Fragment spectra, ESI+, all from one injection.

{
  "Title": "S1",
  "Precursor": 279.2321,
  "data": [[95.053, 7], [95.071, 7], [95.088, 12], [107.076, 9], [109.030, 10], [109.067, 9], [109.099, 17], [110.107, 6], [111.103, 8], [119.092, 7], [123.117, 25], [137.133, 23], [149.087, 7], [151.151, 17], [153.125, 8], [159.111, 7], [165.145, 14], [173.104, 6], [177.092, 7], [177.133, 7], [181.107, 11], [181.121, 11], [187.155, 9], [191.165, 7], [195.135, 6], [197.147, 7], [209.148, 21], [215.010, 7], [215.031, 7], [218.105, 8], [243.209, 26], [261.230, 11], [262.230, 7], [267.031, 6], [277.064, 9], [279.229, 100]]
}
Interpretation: Tentative composition C18H31O2+. Observed at 349 s.

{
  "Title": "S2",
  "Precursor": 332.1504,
  "data": [[83.076, 5], [105.028, 10], [125.060, 8, "C7H9O2+"], [143.108, 4], [149.030, 10], [149.059, 100, "C9H9O2+ (*CCOC(=O)c1ccccc1)"], [150.068, 4], [165.049, 3], [178.173, 3], [188.035, 4], [189.141, 4], [203.090, 5, "C9H15O5+"], [215.025, 4], [222.188, 3], [243.084, 4], [271.263, 4], [297.188, 7], [299.112, 4], [315.120, 7, "C18H19O5+"], [316.208, 4]]
}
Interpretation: [M+NH4]+ of C18H18O5, probably Diethylene glycol dibenzoate, O=C(OCCOCCOC(=O)c1ccccc1)c1ccccc1. Confidence 0.79. Observed at 350 s.
Possible structures for C18H18O5 [M+NH4]+ (probability): 79% Diethylene glycol dibenzoate, O=C(OCCOCCOC(=O)c1ccccc1)c1ccccc1 | 21% none of these

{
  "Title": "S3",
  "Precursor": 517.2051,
  "data": [[105.036, 4], [113.063, 3], [148.925, 4], [149.059, 100, "C9H9O2+"], [150.064, 13], [171.107, 4], [185.076, 3], [193.086, 56, "C11H13O3+"], [194.083, 3], [233.021, 6], [233.080, 82, "C13H13O4+"], [234.083, 15], [265.064, 3], [273.139, 3], [286.205, 4], [295.207, 3], [307.079, 6, "C15H15O7+"], [307.118, 44, "C16H19O6+"], [308.112, 7], [309.117, 3], [325.137, 4], [351.143, 9, "C18H23O7+"], [352.086, 6], [401.253, 4], [422.311, 4], [483.322, 3], [483.343, 4], [515.278, 7], [515.337, 3]]
}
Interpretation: Tentative composition C27H33O10+. Class: Benzene and substituted derivatives. This scan alone may not settle the call. Confidence 0.88. Observed at 351 s.
Possible structures for C27H32O10 [M+H]+ (probability): 12% O=C(CCCC(=O)OCCOCCOC(=O)c1ccccc1)OCCOCCOC(=O)c1ccccc1 (in silico) | 3% CC(C)(C(=O)OCCOCCOC(=O)c1ccccc1)C(=O)OCCOCCOC(=O)c1ccccc1 (in silico) | 85% none of these

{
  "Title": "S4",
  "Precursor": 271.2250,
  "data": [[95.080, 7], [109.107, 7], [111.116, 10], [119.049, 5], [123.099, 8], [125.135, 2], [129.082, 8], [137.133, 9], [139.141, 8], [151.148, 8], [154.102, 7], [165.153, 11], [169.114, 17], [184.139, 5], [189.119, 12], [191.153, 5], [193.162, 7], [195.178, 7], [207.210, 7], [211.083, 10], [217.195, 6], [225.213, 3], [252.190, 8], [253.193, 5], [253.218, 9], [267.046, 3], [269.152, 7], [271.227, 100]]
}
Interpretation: Tentative composition C16H31O3+. This scan alone may not settle the call. Observed at 351 s.

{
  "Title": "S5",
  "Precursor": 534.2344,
  "data": [[91.059, 16], [93.068, 18], [105.034, 16, "C7H5O+"], [109.059, 14], [117.086, 16], [163.059, 19, "C6H11O5+"], [163.150, 21, "C12H19+"], [168.067, 14, "C8H10NO3+"], [171.079, 16], [171.104, 16], [172.109, 16], [174.066, 15], [193.089, 22], [193.180, 17], [227.133, 27], [228.149, 21], [249.151, 19], [261.096, 15, "C11H17O7+"], [264.140, 16, "C18H18NO+"], [307.114, 100], [308.120, 15], [319.152, 19, "C18H23O5+"], [322.215, 15, "C22H28NO+"], [325.211, 17], [335.158, 15], [337.105, 20], [344.205, 19, "C17H30NO6+"], [345.234, 18], [355.225, 16, "C23H31O3+"], [398.210, 15], [423.254, 16], [449.207, 14], [491.407, 15], [513.507, 17], [531.300, 17], [531.409, 23]]
}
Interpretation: The ion is C27H36NO10+. Class: Benzene and substituted derivatives. This scan alone may not settle the call. Confidence 0.96. Observed at 351 s.

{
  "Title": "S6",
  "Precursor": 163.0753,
  "data": [[93.066, 4], [105.034, 51, "C7H5O+"], [106.037, 4], [107.034, 6], [163.075, 100, "C10H11O2+ precursor"]]
}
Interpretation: C10H11O2+; most likely C10H10O2 as [M+H]+. No structure assigned. Confidence 0.82. Observed at 352 s.
Possible structures for C10H10O2 [M+H]+ (probability): 8% Allyl benzoate, C=CCOC(=O)c1ccccc1 | 8% Benzoylacetone, CC(=O)CC(=O)c1ccccc1 | 7% 1-(7-methoxycyclohepta-1,3,4,6-tetraen-1-yl)ethanone, COC1=CC=C=CC=C1C(C)=O | 4% 1-hexa-1,3,5-triynoxybutan-2-ol, C#CC#CC#COCC(O)CC | 73% none of these

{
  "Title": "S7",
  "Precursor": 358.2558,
  "data": [[97.106, 18], [102.054, 13, "C4H8NO2+"], [123.113, 18], [130.051, 65, "C5H8NO3+"], [131.047, 7], [139.147, 26, "C10H19+"], [148.061, 100, "C5H10NO4+"], [149.060, 43, "C9H9O2+"], [156.992, 11], [162.177, 14], [163.076, 79, "C10H11O2+"], [196.111, 25, "C14H14N+"], [197.135, 28], [209.164, 13], [211.202, 18], [225.131, 19], [236.161, 12], [243.124, 9, "C12H19O5+"], [244.114, 30], [244.189, 21, "C13H26NO3+"], [247.220, 24], [267.272, 16], [279.233, 11, "C18H31O2+"], [280.226, 15, "C17H30NO2+"], [312.257, 16, "C18H34NO3+"], [313.194, 12], [315.173, 11], [316.971, 13], [317.153, 13], [321.241, 37], [326.248, 26], [356.183, 11], [356.248, 16], [356.284, 20], [358.252, 40]]
}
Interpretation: [M+H]+ of C19H35NO5; a weak lead is 2-(tetradecanoylamino)pentanedioic acid, CCCCCCCCCCCCCC(=O)NC(CCC(=O)O)C(=O)O or something close to it. This scan alone may not settle the call. Confidence 0.54. Observed at 352 s.
Possible structures for C19H35NO5 [M+H]+ (probability): 38% 2-(tetradecanoylamino)pentanedioic acid, CCCCCCCCCCCCCC(=O)NC(CCC(=O)O)C(=O)O | 7% 4-amino-5-oxo-5-tetradecanoyloxypentanoic acid, CCCCCCCCCCCCCC(=O)OC(=O)C(N)CCC(=O)O | 3% CCCCCCCCCC(=O)NC(CCC(=O)O)C(=O)OC(C)(C)C | 52% none of these

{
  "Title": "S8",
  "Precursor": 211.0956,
  "data": [[95.083, 8], [105.004, 11], [105.037, 29], [149.061, 100, "C9H9O2+ (*CCOC(=O)c1ccccc1)"], [149.132, 4], [150.066, 19], [153.027, 8], [211.098, 8, "C11H15O4+ precursor"]]
}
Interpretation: [M+H]+ of C11H14O4, probably 2-(2-Hydroxyethoxy)ethyl benzoate, O=C(OCCOCCO)c1ccccc1. This scan alone may not settle the call. Confidence 0.77. Observed at 352 s.
Possible structures for C11H14O4 [M+H]+ (probability): 77% 2-(2-Hydroxyethoxy)ethyl benzoate, O=C(OCCOCCO)c1ccccc1 | 23% none of these

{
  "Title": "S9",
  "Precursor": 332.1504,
  "data": [[99.078, 6], [105.032, 11, "C7H5O+ benzoyl"], [149.060, 100, "C9H9O2+ (*CCOC(=O)c1ccccc1)"], [150.061, 7], [151.055, 4], [169.120, 4], [191.129, 4], [233.203, 4], [235.207, 3], [259.240, 4], [295.232, 3], [313.149, 3]]
}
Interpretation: Best structure, with high confidence: Diethylene glycol dibenzoate, O=C(OCCOCCOC(=O)c1ccccc1)c1ccccc1 (C18H18O5, [M+NH4]+). Class: Benzene and substituted derivatives. This scan alone may not settle the call. Confidence 0.90. Observed at 353 s.
Possible structures for C18H18O5 [M+NH4]+ (probability): 90% Diethylene glycol dibenzoate, O=C(OCCOCCOC(=O)c1ccccc1)c1ccccc1 | 10% none of these

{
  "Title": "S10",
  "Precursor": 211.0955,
  "data": [[91.050, 10], [105.034, 38, "C7H5O+ benzoyl"], [149.060, 100, "C9H9O2+ (*CCOC(=O)c1ccccc1)"], [150.061, 5], [152.060, 9], [193.115, 4]]
}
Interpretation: [M+H]+ of C11H14O4, probably 2-(2-Hydroxyethoxy)ethyl benzoate, O=C(OCCOCCO)c1ccccc1. Class: Benzene and substituted derivatives. Confidence 0.75. Observed at 354 s.
Possible structures for C11H14O4 [M+H]+ (probability): 75% 2-(2-Hydroxyethoxy)ethyl benzoate, O=C(OCCOCCO)c1ccccc1 | 25% none of these

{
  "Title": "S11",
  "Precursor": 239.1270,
  "data": [[83.092, 12], [105.035, 18, "C7H5O+"], [117.097, 16], [158.157, 10], [163.076, 100, "C10H11O2+"], [211.103, 7], [217.058, 5], [239.128, 15, "C13H19O4+ precursor"]]
}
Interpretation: C13H19O4+; most likely C13H18O4 as [M+H]+. No structure assigned. This scan alone may not settle the call. Confidence 0.93. Observed at 354 s.
Possible structures for C13H18O4 [M+H]+ (probability): 30% 1-(2-hydroxypropoxy)propan-2-yl benzoate, CC(O)COCC(C)OC(=O)c1ccccc1 | 11% 3-(3-hydroxypropoxy)propyl benzoate, O=C(OCCCOCCCO)c1ccccc1 | 5% 2-(2-hydroxypropoxy)propyl benzoate, CC(O)COC(C)COC(=O)c1ccccc1 | 5% 1-(1-hydroxypropan-2-yloxy)propan-2-yl benzoate, CC(CO)OCC(C)OC(=O)c1ccccc1 | 3% 2-(1-hydroxypropan-2-yloxy)propyl benzoate, CC(CO)OC(C)COC(=O)c1ccccc1 | 46% none of these

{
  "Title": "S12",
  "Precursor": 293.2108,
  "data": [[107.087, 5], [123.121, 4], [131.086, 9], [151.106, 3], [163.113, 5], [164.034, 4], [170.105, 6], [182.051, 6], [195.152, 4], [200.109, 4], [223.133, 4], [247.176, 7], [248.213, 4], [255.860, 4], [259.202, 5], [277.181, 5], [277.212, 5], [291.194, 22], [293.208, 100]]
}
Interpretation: Tentative composition C18H29O3+. This scan alone may not settle the call. Observed at 354 s.

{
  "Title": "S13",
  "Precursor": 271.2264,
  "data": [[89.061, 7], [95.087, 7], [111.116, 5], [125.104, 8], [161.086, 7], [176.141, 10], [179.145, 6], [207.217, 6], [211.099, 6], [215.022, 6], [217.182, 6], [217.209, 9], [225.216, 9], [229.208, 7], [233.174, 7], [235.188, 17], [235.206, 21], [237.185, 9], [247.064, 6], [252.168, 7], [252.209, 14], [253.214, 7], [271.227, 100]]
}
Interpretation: Tentative composition C16H31O3+. This scan alone may not settle the call. Observed at 355 s.

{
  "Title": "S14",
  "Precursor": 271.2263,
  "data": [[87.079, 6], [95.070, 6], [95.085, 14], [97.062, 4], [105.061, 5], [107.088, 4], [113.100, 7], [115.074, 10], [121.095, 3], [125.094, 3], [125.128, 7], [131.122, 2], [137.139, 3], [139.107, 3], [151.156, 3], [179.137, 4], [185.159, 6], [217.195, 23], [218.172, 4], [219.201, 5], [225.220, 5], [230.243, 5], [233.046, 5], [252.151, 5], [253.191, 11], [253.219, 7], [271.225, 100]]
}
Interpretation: Tentative composition C16H31O3+. Observed at 356 s.

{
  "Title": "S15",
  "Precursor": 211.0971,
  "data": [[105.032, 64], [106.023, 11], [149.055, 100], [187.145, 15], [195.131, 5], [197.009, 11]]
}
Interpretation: Tentative composition C11H15O4+. Some main peaks are unassigned, so the spectrum may be mixed. Observed at 357 s.

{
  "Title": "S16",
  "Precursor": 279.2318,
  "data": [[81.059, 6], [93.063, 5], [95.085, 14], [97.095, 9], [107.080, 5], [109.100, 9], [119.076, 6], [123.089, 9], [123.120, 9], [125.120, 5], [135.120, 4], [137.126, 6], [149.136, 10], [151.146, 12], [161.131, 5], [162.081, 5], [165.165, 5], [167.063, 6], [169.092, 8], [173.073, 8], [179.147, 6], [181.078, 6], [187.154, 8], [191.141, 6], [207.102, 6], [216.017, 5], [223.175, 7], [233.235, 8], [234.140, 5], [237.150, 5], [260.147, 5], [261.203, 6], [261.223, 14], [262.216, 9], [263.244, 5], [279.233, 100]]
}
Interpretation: Tentative composition C18H31O2+. Observed at 358 s.

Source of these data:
Organism or sample type: Homo sapiens
Acquired on: maXis
Treatment: decomposition of donor body outdoors
Material: skin swab
Extract: 80% methanol
Method: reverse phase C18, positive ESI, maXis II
Clinical group: deceased
Dataset: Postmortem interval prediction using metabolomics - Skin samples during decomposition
